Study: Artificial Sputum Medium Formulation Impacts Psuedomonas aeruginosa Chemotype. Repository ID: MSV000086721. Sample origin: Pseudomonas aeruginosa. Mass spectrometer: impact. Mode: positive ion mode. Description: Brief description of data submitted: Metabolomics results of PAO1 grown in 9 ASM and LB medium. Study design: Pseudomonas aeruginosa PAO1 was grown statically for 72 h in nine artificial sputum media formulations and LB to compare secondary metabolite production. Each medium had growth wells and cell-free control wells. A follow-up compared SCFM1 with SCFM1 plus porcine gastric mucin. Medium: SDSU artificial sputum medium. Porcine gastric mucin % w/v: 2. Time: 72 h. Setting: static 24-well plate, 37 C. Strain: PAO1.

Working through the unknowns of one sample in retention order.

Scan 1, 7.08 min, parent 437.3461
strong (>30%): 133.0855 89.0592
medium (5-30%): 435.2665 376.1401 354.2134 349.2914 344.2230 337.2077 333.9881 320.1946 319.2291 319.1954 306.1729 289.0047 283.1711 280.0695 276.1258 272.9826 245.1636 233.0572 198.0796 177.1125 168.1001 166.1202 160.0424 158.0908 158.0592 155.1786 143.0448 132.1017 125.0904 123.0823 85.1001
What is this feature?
By mass alone: 155.1786 C11H23+, 132.1017 C6H14NO2+, 89.0592 C4H9O2+, 85.1001 C6H13+. Formula: undetermined. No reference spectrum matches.

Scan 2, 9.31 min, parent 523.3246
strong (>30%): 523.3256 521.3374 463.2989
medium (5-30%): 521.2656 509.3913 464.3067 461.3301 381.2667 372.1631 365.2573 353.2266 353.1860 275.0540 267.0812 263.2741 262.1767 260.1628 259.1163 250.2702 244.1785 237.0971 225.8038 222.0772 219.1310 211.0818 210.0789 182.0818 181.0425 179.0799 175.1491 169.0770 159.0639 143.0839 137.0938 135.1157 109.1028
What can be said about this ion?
Best ion formula, uncertain: C27H48NaO8+. A better scan would help confirm this.

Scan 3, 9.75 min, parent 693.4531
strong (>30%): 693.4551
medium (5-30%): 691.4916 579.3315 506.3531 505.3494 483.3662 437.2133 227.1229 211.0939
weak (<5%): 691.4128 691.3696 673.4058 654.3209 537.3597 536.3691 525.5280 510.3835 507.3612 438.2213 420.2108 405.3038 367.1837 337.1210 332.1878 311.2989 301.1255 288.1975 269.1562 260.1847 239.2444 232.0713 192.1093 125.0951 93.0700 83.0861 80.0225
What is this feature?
Best ion formula, uncertain: C37H66NaO10+.
Peak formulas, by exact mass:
m/z 693.4551 precursor
m/z 537.3597 C27H53O10+
m/z 507.3612 C28H52NaO6+
m/z 438.2213 C21H35NaO8+•
m/z 437.2133 C21H34NaO8+
m/z 420.2108 C21H33NaO7+•
m/z 232.0713 C13H12O4+•
m/z 227.1229 C10H20NaO4+
m/z 211.0939 C9H16NaO4+
m/z 125.0951 C8H13O+
m/z 93.0700 C7H9+
m/z 83.0861 C6H11+

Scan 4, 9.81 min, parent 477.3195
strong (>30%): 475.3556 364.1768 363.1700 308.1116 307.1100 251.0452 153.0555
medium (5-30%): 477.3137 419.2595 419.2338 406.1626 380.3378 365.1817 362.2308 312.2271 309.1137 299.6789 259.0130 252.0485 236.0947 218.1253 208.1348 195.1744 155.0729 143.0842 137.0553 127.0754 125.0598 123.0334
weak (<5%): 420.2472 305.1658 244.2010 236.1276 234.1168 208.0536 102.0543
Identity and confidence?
By mass alone: 143.0842 C11H11+, 127.0754 C7H11O2+, 125.0598 C7H9O2+. Formula: undetermined. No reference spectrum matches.

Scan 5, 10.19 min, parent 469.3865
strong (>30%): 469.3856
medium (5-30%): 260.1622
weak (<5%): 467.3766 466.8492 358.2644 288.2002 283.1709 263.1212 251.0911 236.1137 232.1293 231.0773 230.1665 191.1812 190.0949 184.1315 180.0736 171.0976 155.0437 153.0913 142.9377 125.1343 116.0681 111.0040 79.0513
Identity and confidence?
By mass alone: 155.0437 C6H7N2O3+, 153.0913 C9H13O2+. Formula: undetermined. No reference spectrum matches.
